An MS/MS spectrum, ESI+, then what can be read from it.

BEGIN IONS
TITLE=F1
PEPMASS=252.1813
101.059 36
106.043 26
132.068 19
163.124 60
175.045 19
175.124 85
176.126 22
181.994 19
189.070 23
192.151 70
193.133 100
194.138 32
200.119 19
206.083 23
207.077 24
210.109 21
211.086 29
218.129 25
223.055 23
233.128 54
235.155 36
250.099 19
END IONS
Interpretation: Precursor loses NH3 to 235.155. tR 138 s.

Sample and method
Sample origin: Homo sapiens
Instrument: maXis impact HD
Extract: 90% ethanol-water
Method: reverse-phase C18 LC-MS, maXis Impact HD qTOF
Material: stool (fecal swab)
Dataset: American Gut Phase 1 - Metabolomics
